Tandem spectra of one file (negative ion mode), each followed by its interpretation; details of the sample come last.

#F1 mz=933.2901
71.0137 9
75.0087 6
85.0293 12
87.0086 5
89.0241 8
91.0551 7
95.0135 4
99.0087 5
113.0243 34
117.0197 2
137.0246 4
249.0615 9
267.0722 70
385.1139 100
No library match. No formula scored well. Small ions: 113.0243 C5H5O3-, 99.0087 C4H3O3-, 91.0551 C7H7-, 89.0241 C3H5O3-, 85.0293 C4H5O2-, 75.0087 C2H3O3-, 71.0137 C3H3O2-. Commonly read as 113.0243 (hexuronic acid or hexose fragment), though other structures fit. Collision energy 27.5.

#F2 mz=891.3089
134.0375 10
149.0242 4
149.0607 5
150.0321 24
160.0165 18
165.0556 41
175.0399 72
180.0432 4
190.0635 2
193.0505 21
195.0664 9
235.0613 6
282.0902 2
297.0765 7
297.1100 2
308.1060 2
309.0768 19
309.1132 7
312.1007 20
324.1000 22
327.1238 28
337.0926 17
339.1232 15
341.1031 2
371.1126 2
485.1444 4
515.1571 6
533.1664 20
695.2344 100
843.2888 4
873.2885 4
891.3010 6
Likely formula C46H52O18 ([M-H]-, ion C46H51O18-). Likely class: Lignan glycosides. Collision energy 27.5.
Peak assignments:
  891.3010 = C46H51O18- (precursor)
  843.2888 = C45H47O16- (loss of CH4O2)
  695.2344 = C36H39O14-
  533.1664 = C26H29O12-
  515.1571 = C26H27O11-
  485.1444 = C25H25O10-
  339.1232 = C20H19O5-
  337.0926 = C16H17O8-
  327.1238 = C19H19O5-
  324.1000 = C19H16O5-•
  312.1007 = C18H16O5-•
  309.1132 = C19H17O4-
  309.0768 = C18H13O5-
  297.0765 = C17H13O5-
  235.0613 = C12H11O5-
  195.0664 = C10H11O4-
  193.0505 = C10H9O4-
  175.0399 = C10H7O3-
  165.0556 = C9H9O3-
  150.0321 = C8H6O3-•
  149.0607 = C9H9O2-
  149.0242 = C8H5O3-
  134.0375 = C8H6O2-•

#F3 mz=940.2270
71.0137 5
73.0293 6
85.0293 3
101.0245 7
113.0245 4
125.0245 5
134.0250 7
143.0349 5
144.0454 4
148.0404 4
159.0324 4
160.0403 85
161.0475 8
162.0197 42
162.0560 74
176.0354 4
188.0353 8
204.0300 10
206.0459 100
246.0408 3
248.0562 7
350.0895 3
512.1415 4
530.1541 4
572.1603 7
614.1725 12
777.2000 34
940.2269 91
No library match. No formula scored well. Small ions: 101.0245 C4H5O3-, 73.0293 C3H5O2-, 71.0137 C3H3O2-. Collision energy 27.5.

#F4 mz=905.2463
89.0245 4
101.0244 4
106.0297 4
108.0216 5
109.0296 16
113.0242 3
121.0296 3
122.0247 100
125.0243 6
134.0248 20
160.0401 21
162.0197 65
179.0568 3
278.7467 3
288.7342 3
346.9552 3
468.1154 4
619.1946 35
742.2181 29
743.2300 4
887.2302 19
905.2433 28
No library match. No formula scored well. Small ions: 125.0243 C6H5O3-, 109.0296 C6H5O2-. Collision energy 27.5.

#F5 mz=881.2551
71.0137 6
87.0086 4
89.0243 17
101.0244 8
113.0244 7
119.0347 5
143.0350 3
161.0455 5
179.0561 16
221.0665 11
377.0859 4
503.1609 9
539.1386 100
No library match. No formula scored well. Small ions: 113.0244 C5H5O3-, 101.0244 C4H5O3-, 89.0243 C3H5O3-, 71.0137 C3H3O2-. Commonly read as 89.0243 (lactate), though other structures fit. Collision energy 27.5.

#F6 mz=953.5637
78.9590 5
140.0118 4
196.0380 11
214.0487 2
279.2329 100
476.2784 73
Ion formula probably C46H87N2O14P2-. Likely class: Glycerophospholipids. Collision energy 27.5.
Peak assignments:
  476.2784 = C23H43NO7P-
  279.2329 = C18H31O2-
  196.0380 = C5H11NO5P-
  140.0118 = C2H7NO4P-
  78.9590 = O3P-

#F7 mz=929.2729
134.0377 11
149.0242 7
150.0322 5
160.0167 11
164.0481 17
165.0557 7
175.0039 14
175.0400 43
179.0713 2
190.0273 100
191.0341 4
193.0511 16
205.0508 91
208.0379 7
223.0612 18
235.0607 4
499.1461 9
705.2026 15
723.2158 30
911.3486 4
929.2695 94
Ion formula probably C44H49O22-. Likely class: Cinnamic acids and derivatives. Collision energy 27.5.
Peak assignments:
  929.2695 = C44H49O22- (precursor)
  723.2158 = C33H39O18-
  705.2026 = C33H37O17-
  499.1461 = C22H27O13-
  223.0612 = C11H11O5-
  205.0508 = C11H9O4-
  193.0511 = C10H9O4-
  190.0273 = C10H6O4-•
  175.0400 = C10H7O3-
  165.0557 = C9H9O3-
  164.0481 = C9H8O3-•
  149.0242 = C8H5O3-
  134.0377 = C8H6O2-•

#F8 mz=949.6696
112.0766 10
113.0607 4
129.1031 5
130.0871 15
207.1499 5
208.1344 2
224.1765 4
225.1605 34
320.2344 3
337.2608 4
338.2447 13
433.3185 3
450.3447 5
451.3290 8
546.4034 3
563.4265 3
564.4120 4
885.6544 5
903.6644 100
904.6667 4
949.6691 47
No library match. No formula scored well. Mass differences fit CH2O2 to 903.6644. Small ions: 112.0766 C6H10NO-. Collision energy 27.5.

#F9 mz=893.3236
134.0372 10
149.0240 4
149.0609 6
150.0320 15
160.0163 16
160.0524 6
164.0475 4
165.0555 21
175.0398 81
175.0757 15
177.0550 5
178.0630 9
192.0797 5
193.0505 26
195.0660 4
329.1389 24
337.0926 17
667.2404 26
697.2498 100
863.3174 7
Likely formula C46H54O18 ([M-H]-, ion C46H53O18-). Collision energy 27.5.
Peak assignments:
  863.3174 = C45H51O17- (loss of CH2O)
  697.2498 = C36H41O14-
  667.2404 = C35H39O13-
  337.0926 = C16H17O8-
  329.1389 = C19H21O5-
  195.0660 = C10H11O4-
  193.0505 = C10H9O4-
  177.0550 = C10H9O3-
  175.0757 = C11H11O2-
  175.0398 = C10H7O3-
  165.0555 = C9H9O3-
  150.0320 = C8H6O3-•
  149.0609 = C9H9O2-
  134.0372 = C8H6O2-•

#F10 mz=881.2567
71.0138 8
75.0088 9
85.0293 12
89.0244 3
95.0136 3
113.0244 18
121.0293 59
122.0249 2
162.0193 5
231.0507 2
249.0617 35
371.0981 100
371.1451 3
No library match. No formula scored well. Small ions: 113.0244 C5H5O3-, 85.0293 C4H5O2-, 75.0088 C2H3O3-, 71.0138 C3H3O2-. Commonly read as 113.0244 (hexuronic acid or hexose fragment), though other structures fit. Collision energy 27.5.

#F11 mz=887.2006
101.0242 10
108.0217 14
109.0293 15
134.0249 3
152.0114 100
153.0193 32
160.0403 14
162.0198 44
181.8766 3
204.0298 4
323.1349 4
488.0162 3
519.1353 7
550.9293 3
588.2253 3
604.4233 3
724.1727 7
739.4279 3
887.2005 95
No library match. No formula scored well. Small ions: 109.0293 C6H5O2-, 101.0242 C4H5O3-. Collision energy 27.5.

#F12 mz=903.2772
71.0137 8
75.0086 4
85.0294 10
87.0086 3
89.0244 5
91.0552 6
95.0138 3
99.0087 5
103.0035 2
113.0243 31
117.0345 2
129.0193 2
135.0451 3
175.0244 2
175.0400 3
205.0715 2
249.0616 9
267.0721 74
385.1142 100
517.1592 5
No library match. No formula scored well. Small ions: 113.0243 C5H5O3-, 91.0552 C7H7-, 85.0294 C4H5O2-, 71.0137 C3H3O2-. Commonly read as 113.0243 (hexuronic acid or hexose fragment), though other structures fit. Collision energy 27.5.

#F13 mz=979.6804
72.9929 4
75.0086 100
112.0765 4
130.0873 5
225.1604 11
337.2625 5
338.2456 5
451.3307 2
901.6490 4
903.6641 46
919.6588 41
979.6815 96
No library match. No formula scored well. Mass differences fit C2H4O2 to 919.6588. Small ions: 130.0873 C6H12NO2-, 75.0086 C2H3O3-. Collision energy 27.5.

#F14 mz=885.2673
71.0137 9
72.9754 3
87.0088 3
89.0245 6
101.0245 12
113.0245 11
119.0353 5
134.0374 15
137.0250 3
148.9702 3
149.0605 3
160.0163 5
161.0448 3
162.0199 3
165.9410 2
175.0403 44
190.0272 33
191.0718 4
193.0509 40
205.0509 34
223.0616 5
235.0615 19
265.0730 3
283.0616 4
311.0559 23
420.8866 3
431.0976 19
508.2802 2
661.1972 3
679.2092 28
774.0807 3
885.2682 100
Tentatively COc1cc(C=CC(=O)OCC2OC(OC3(CO)OC(CO)C(O)C3OC(=O)C=Cc3cc(OC)c(O)c(OC)c3)C(O)C(OC3OC(CO)C(O)C(O)C3O)C2O)ccc1O or a related isomer (C39H50O23, [M-H]-). Collision energy 27.5.
Peak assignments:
  885.2682 = C39H49O23- (precursor)
  679.2092 = C28H39O19-
  661.1972 = C28H37O18-
  431.0976 = C21H19O10-
  311.0559 = C17H11O6-
  283.0616 = C16H11O5-
  265.0730 = C13H13O6-
  235.0615 = C12H11O5-
  223.0616 = C11H11O5-
  205.0509 = C11H9O4-
  193.0509 = C10H9O4-
  191.0718 = C11H11O3-
  190.0272 = C10H6O4-•
  175.0403 = C10H7O3-
  161.0448 = C6H9O5-
  149.0605 = C9H9O2-
  137.0250 = C7H5O3-
  134.0374 = C8H6O2-•
  119.0353 = C4H7O4-
  113.0245 = C5H5O3-
  101.0245 = C4H5O3-
  89.0245 = C3H5O3-
  87.0088 = C3H3O3-
  71.0137 = C3H3O2-

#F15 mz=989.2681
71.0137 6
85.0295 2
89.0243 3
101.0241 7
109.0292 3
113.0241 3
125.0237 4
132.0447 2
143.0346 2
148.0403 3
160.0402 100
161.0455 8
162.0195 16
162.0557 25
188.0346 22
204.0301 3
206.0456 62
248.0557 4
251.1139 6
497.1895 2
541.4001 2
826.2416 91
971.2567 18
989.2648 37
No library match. No formula scored well. Mass differences fit H2O to 971.2567. Small ions: 101.0241 C4H5O3-, 71.0137 C3H3O2-. Collision energy 27.5.

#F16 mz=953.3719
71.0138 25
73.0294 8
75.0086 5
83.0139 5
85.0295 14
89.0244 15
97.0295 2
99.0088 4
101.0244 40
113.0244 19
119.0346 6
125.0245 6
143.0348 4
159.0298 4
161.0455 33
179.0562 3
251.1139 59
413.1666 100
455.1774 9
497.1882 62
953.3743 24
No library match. No formula scored well. Small ions: 125.0245 C6H5O3-, 113.0244 C5H5O3-, 101.0244 C4H5O3-, 89.0244 C3H5O3-, 85.0295 C4H5O2-, 73.0294 C3H5O2-, 71.0138 C3H3O2-. Commonly read as 113.0244 (hexuronic acid or hexose fragment), 89.0244 (lactate), though other structures fit. Collision energy 27.5.

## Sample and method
Source given for the study: Oryza sativa
Mass spectrometer: Q Exactive
Study: Reference metabolome of Oryza sativa, several tissues, redundant spectra removed
